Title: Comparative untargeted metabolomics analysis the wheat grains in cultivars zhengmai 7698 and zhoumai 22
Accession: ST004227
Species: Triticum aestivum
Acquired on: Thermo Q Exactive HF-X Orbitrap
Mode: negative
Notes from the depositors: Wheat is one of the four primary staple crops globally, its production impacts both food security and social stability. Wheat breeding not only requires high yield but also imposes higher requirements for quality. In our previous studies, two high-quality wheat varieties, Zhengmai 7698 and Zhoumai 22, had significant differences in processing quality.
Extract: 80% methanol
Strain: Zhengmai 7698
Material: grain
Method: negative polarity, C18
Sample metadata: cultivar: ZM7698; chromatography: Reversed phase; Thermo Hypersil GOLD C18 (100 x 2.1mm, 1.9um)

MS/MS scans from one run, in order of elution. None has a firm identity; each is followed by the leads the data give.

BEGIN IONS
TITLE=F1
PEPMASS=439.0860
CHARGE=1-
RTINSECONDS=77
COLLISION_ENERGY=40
78.9579 307 O3P-
96.9685 999 H2O4P-
439.0858 32 C12H24O15P- (precursor)
END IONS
Best ion formula, uncertain: C12H24O15P-. Confidence 0.67.

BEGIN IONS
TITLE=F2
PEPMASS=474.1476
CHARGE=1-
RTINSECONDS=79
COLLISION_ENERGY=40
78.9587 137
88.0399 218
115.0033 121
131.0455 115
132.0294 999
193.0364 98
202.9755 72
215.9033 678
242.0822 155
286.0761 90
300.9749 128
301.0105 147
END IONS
Formula: undetermined. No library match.

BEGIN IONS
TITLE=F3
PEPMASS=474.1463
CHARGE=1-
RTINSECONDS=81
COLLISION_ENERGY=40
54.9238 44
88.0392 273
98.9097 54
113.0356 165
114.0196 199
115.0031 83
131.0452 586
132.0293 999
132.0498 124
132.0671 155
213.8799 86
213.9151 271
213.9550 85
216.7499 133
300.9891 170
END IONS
Formula: undetermined. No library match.
